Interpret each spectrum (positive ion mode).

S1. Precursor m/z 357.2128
[86.096] 9 C5H12N+
[130.050] 12 C5H8NO3+
[147.076] 42 C5H11N2O3+
[183.149] 11 C10H19N2O+
[211.144] 11 C11H19N2O2+
[227.103] 9 C10H15N2O4+
[244.129] 100 C10H18N3O4+
[357.213] 18 C16H29N4O5+ precursor
Call: Tentatively Ile-Pro-Gln, CCC(C)C(N)C(=O)N1CCCC1C(=O)NC(CCC(N)=O)C(=O)O or a related isomer (C16H28N4O5, [M+H]+). Observed at 0.5 min.
Ranked candidates for C16H28N4O5 [M+H]+: Ile-Pro-Gln, CCC(C)C(N)C(=O)N1CCCC1C(=O)NC(CCC(N)=O)C(=O)O 38% | Leu-Pro-Gln, CC(C)CC(N)C(=O)N1CCCC1C(=O)NC(CCC(N)=O)C(=O)O 20% | other 42%

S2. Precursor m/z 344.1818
[84.044] 4 C4H6NO+
[102.055] 12 C4H8NO2+
[104.053] 23
[116.071] 100 C5H10NO2+
[118.086] 5 C5H12NO2+
[181.097] 11 C9H13N2O2+
[183.113] 5 C9H15N2O2+
[201.106] 11
[201.123] 45 C9H17N2O3+
[209.092] 6 C10H13N2O3+
[213.123] 31 C10H17N2O3+
[227.103] 11 C10H15N2O4+
[229.100] 8
[229.119] 30 C10H17N2O4+
[230.114] 4
[231.117] 6
Call: Tentatively Val-Glu-Pro, CC(C)C(N)C(=O)NC(CCC(=O)O)C(=O)N1CCCC1C(=O)O or a related isomer (C15H25N3O6, [M+H]+). Class: Carboxylic acids and derivatives. Observed at 0.6 min.
Ranked candidates for C15H25N3O6 [M+H]+: Val-Glu-Pro, CC(C)C(N)C(=O)NC(CCC(=O)O)C(=O)N1CCCC1C(=O)O 61% | Glu-Val-Pro, CC(C)C(NC(=O)C(N)CCC(=O)O)C(=O)N1CCCC1C(=O)O 7% | other 32%

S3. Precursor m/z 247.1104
[86.096] 6 C5H12N+
[104.053] 66 C4H10NS+
[116.071] 100 C5H10NO2+
[167.090] 5
[182.081] 4
[199.108] 9 C9H15N2O3+
[213.095] 5
[247.111] 16 C10H19N2O3S+ precursor
Call: [M+H]+ of C10H18N2O3S; probably Methionylproline, CSCCC(N)C(=O)N1CCCC1C(=O)O or a near isomer. Class: Carboxylic acids and derivatives. Observed at 0.6 min.
Ranked candidates for C10H18N2O3S [M+H]+: Methionylproline, CSCCC(N)C(=O)N1CCCC1C(=O)O 77% | other 23%

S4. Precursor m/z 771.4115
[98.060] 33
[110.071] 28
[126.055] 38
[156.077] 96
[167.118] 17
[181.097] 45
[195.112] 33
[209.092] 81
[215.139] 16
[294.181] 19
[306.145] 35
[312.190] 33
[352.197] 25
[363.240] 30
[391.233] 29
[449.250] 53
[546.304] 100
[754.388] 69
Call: Precursor loses NH3 to 754.388. Small ions: 98.060 C5H8NO+. No confident formula. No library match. Observed at 0.7 min.

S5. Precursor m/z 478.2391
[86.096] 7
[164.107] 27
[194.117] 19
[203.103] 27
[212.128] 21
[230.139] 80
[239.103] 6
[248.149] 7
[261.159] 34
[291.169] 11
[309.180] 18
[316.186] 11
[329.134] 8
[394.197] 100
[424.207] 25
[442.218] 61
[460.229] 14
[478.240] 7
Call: Precursor loses H2O to 460.229, 2 H2O to 442.218, 3 H2O to 424.207, C6H10O5 to 316.186. Small ions: 86.096 C5H12N+. Candidate ion formulas, none certain: C20H36N3O10+, score 0.47. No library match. Observed at 0.7 min.

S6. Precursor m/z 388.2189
[83.060] 34 C4H7N2+
[84.044] 87 C4H6NO+
[86.096] 43 C5H12N+
[101.071] 23 C4H9N2O+
[128.082] 44 C5H10N3O+
[129.066] 85 C5H9N2O2+
[132.102] 38 C6H14NO2+
[146.092] 18 C5H12N3O2+
[195.076] 17 C9H11N2O3+
[197.128] 22 C10H17N2O2+
[211.119] 38 C9H15N4O2+
[212.103] 32 C9H14N3O3+
[239.114] 41 C10H15N4O3+
[240.098] 100 C10H14N3O4+
[243.134] 31 C11H19N2O4+
[257.124] 22 C10H17N4O4+
[353.182] 17 C16H25N4O5+
[370.209] 83 C16H28N5O5+
Call: Tentatively Gln-Gln-Ile, CCC(C)C(NC(=O)C(CCC(N)=O)NC(=O)C(N)CCC(N)=O)C(=O)O or a related isomer (C16H29N5O6, [M+H]+). Observed at 0.8 min.
Ranked candidates for C16H29N5O6 [M+H]+: Gln-Gln-Leu, CC(C)CC(NC(=O)C(CCC(N)=O)NC(=O)C(N)CCC(N)=O)C(=O)O 28% | Gln-Gln-Ile, CCC(C)C(NC(=O)C(CCC(N)=O)NC(=O)C(N)CCC(N)=O)C(=O)O 15% | other 57%

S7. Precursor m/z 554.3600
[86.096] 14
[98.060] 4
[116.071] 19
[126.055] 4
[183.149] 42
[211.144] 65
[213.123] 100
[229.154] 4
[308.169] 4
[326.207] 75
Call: Small ions: 116.071 C5H10NO2+, 86.096 C5H12N+. No confident formula. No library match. Observed at 1.0 min.

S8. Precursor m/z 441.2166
[98.060] 5 C5H8NO+
[104.053] 78 C4H10NS+
[116.071] 16 C5H10NO2+
[126.055] 9 C6H8NO2+
[181.097] 17 C9H13N2O2+
[195.112] 6 C10H15N2O2+
[201.106] 36 C9H17N2OS+
[213.123] 100 C10H17N2O3+
[229.101] 25
[310.175] 30 C15H24N3O4+
[326.152] 16 C15H24N3O3S+
[441.217] 19 C20H33N4O5S+ precursor
Call: Ion C20H33N4O5S+, likely [M+H]+ of C20H32N4O5S; structure open. Class: Polypeptides. This scan alone may not settle the call. Observed at 1.2 min.
Ranked candidates for C20H32N4O5S [M+H]+: CSCCC(N)C(=O)N1CCCC1C(=O)N1CCCC1C(=O)N1CCCC1C(=O)O (in silico) 18% | other 82%

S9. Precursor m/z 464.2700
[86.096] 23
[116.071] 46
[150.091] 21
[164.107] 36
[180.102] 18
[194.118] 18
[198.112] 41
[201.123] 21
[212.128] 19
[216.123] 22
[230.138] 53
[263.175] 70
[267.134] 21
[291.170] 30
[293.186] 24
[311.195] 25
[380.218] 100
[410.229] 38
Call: Small ions: 116.071 C5H10NO2+, 86.096 C5H12N+. Possible markers: 86.096 (leucine or isoleucine immonium). No confident formula. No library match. Observed at 1.4 min.

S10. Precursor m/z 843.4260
[332.158] 7
[386.167] 8
[431.227] 15
[445.242] 15
[457.246] 3
[485.238] 27
[487.255] 6
[544.309] 23
[568.283] 6
[586.323] 23
[622.298] 9
[670.348] 6
[681.368] 12
[706.368] 17
[723.375] 25
[807.398] 10
[825.413] 3 C38H58N8NaO11+
[843.422] 100 C38H60N8NaO12+ precursor
Call: Tentative composition C38H60N8NaO12+. Observed at 1.6 min.

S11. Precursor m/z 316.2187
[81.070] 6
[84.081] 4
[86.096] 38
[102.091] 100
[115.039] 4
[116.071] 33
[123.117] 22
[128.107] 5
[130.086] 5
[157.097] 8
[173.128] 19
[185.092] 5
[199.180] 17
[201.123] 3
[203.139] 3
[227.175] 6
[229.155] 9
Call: Small ions: 116.071 C5H10NO2+, 86.096 C5H12N+, 81.070 C6H9+. Possible markers: 86.096 (leucine or isoleucine immonium). No confident formula. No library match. Observed at 1.7 min.

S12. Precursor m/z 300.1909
[86.096] 33 C5H12N+
[116.071] 100 C5H10NO2+
[130.086] 40 C6H12NO2+
[143.118] 10 C7H15N2O+
[156.077] 4
[157.134] 41 C8H17N2O+
[185.128] 10 C9H17N2O2+
Call: Ion C14H26N3O4+, likely [M+H]+ of C14H25N3O4; structure open. Class: Carboxylic acids and derivatives. This scan alone may not settle the call. Observed at 1.7 min.
Ranked candidates for C14H25N3O4 [M+H]+: Ala-Ile-Pro, CCC(C)C(NC(=O)C(C)N)C(=O)N1CCCC1C(=O)O 9% | Ala-Leu-Pro, CC(C)CC(NC(=O)C(C)N)C(=O)N1CCCC1C(=O)O 8% | other 83%

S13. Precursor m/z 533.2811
[86.096] 30 C5H12N+
[144.066] 20 C6H10NO3+
[161.092] 29 C6H13N2O3+
[164.107] 42 C10H14NO+
[177.033] 38
[194.118] 48 C11H16NO2+
[209.128] 21 C11H17N2O2+
[210.023] 17
[212.128] 27 C11H18NO3+
[230.139] 67 C11H20NO4+
[258.144] 49 C11H20N3O4+
[261.159] 45 C15H21N2O2+
[291.170] 36 C16H23N2O3+
[309.180] 21 C16H25N2O4+
[320.160] 29 C18H24O5+•
[449.240] 100
[479.250] 62 C23H35N4O7+
[497.261] 43 C23H37N4O8+
Call: Ion C23H41N4O10+, likely [M+H]+ of C23H40N4O10; structure open. Observed at 1.8 min.

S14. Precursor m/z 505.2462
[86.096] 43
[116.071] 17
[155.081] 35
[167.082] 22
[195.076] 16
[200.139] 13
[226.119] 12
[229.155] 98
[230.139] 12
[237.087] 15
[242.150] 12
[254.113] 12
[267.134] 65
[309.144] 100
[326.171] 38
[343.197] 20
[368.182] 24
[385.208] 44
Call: Small ions: 116.071 C5H10NO2+, 86.096 C5H12N+. Possible markers: 86.096 (leucine or isoleucine immonium). No confident formula. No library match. Observed at 1.9 min.

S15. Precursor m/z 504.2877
[86.096] 19 C5H12N+
[116.071] 8 C5H10NO2+
[120.081] 9 C8H10N+
[130.050] 8 C5H8NO3+
[147.076] 34 C5H11N2O3+
[164.107] 15 C10H14NO+
[194.118] 7 C11H16NO2+
[212.128] 18 C11H18NO3+
[227.103] 7 C10H15N2O4+
[230.139] 31 C11H20NO4+
[244.129] 100 C10H18N3O4+
[248.149] 6 C11H22NO5+
[277.191] 28 C16H25N2O2+
[305.185] 25
[307.201] 6 C17H27N2O3+
[325.212] 12 C17H29N2O4+
[335.196] 6
[420.249] 17 C22H34N3O5+
Call: Tentative composition C23H42N3O9+. Observed at 2.1 min.

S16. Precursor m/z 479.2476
[86.096] 100 C5H12N+
[98.060] 25 C5H8NO+
[110.071] 92 C5H8N3+
[116.071] 41 C5H10NO2+
[126.055] 21 C6H8NO2+
[136.076] 84 C8H10NO+
[156.077] 39 C6H10N3O2+
[157.097] 28 C7H13N2O2+
[178.134] 24 C10H16N3+
[183.149] 46 C10H19N2O+
[185.092] 35 C8H13N2O3+
[211.144] 32 C11H19N2O2+
[223.155] 65
[229.155] 26 C11H21N2O3+
[251.150] 78
[269.112] 26 C12H17N2O5+
[366.166] 42 C17H24N3O6+
[479.251] 37 C23H35N4O7+ precursor
Call: Tentative composition C23H35N4O7+. This scan alone may not settle the call. Observed at 2.1 min.

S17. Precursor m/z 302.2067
[75.055] 10 C2H7N2O+
[86.096] 72 C5H12N+
[132.102] 13 C6H14NO2+
[143.118] 100 C7H15N2O+
[171.113] 22 C8H15N2O2+
[189.123] 5 C8H17N2O3+
Call: Tentatively Gly-Leu-Ile, CCC(C)C(NC(=O)C(CC(C)C)NC(=O)CN)C(=O)O or a related isomer (C14H27N3O4, [M+H]+). Observed at 2.3 min.
Ranked candidates for C14H27N3O4 [M+H]+: Gly-Ile-Ile, CCC(C)C(NC(=O)C(NC(=O)CN)C(C)CC)C(=O)O 17% | Gly-Leu-Ile, CCC(C)C(NC(=O)C(CC(C)C)NC(=O)CN)C(=O)O 5% | Gly-Ile-Leu, CCC(C)C(NC(=O)CN)C(=O)NC(CC(C)C)C(=O)O 4% | other 74%

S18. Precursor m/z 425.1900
[85.028] 4
[86.097] 37 C5H12N+
[104.053] 8
[120.081] 6 C8H10N+
[128.107] 100 C7H14NO+
[150.058] 13
[164.107] 4
[183.149] 11 C10H19N2O+
[192.069] 6
[211.144] 11 C11H19N2O2+
[215.139] 11 C10H19N2O3+
[230.140] 4
[259.147] 6
[263.142] 13 C19H19O+
[287.141] 4
[305.152] 44
[312.191] 8
[341.153] 10
Call: Tentative composition C20H29N2O8+. This scan alone may not settle the call. Observed at 2.3 min.

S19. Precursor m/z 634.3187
[86.097] 99 C5H12N+
[116.071] 68 C5H10NO2+
[121.028] 57 C7H5O2+
[136.076] 100 C8H10NO+
[162.055] 42 C9H8NO2+
[169.134] 34 C9H17N2O+
[190.050] 22 C10H8NO3+
[197.129] 31 C10H17N2O2+
[243.109] 35
[254.150] 28 C12H20N3O3+
[279.134] 66
[328.197] 77
[356.193] 57
[361.151] 38
[474.233] 27
[491.261] 83
[501.246] 40
[519.257] 60
Call: Tentative composition C29H44N7O9+. Observed at 2.3 min.

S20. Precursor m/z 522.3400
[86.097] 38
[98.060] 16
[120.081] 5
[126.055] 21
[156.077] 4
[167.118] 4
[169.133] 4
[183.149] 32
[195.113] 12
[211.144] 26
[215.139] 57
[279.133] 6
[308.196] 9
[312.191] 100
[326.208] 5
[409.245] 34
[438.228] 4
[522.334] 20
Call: Small ions: 120.081 C8H10N+, 86.097 C5H12N+. Possible markers: 86.097 (leucine or isoleucine immonium). No confident formula. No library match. Observed at 2.3 min.

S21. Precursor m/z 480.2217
[86.097] 24
[93.034] 10 C6H5O+
[98.060] 3
[106.041] 6
[110.071] 5
[120.081] 7
[121.065] 14 C8H9O+
[125.060] 7 C7H9O2+
[128.107] 4
[149.060] 40 C9H9O2+
[153.091] 13 C9H13O2+
[156.077] 7
[177.055] 36 C10H9O3+
[181.086] 29 C10H13O3+
[202.082] 4
[209.081] 100 C11H13O4+
[210.090] 5
[279.133] 4
Call: Tentative composition C24H34NO9+. Observed at 2.5 min.

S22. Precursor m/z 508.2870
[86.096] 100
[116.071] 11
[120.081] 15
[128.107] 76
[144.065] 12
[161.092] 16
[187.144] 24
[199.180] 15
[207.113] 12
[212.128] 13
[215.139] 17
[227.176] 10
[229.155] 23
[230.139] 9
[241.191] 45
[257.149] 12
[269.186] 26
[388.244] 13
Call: Small ions: 161.092 C6H13N2O3+, 144.065 C6H10NO3+, 120.081 C8H10N+, 116.071 C5H10NO2+, 86.096 C5H12N+. Possible markers: 120.081 (phenylalanine immonium), 86.096 (leucine or isoleucine immonium). Candidate ion formulas, none certain: C22H42N3O10+, score 0.09. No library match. Observed at 2.5 min.

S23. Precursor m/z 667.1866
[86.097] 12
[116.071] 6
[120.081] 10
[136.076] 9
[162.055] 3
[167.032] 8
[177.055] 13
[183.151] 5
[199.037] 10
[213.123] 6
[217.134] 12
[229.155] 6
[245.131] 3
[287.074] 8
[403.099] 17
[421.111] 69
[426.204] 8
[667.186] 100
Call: Small ions: 120.081 C8H10N+, 116.071 C5H10NO2+, 86.097 C5H12N+. Possible markers: 86.097 (leucine or isoleucine immonium). No confident formula. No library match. Observed at 2.9 min.

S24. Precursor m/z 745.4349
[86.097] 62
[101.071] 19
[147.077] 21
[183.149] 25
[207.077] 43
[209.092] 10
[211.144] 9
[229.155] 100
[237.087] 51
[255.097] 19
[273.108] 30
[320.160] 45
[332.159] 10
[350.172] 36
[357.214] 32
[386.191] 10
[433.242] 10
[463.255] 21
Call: Small ions: 101.071 C4H9N2O+, 86.097 C5H12N+. Possible markers: 86.097 (leucine or isoleucine immonium). No confident formula. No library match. Observed at 3.0 min.

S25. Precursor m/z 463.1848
[86.096] 67 C5H12N+
[120.081] 100 C8H10N+
[157.134] 31 C8H17N2O+
[185.129] 29 C9H17N2O2+
[191.118] 5 C11H15N2O+
[233.165] 4 C14H21N2O+
[263.140] 4
[279.170] 40 C15H23N2O3+
[332.196] 4
[463.185] 79 C24H28N2NaO6+ precursor
Call: [M+Na]+ of C24H28N2O6, probably Diferuloyl putrescine, COc1cc(C=CC(=O)NCCCCNC(=O)C=Cc2ccc(O)c(OC)c2)ccc1O. Class: Cinnamic acids and derivatives. Another ion of the same compound would help confirm this. Observed at 3.0 min.

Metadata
Organism or sample type: Zea mays
Mass spectrometer: Q-Exactive
Preparation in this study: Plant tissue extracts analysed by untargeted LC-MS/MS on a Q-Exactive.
Material: seed
Time: time point T1
Treatment: uninoculated control
Title: Corn Time Laps II
Repository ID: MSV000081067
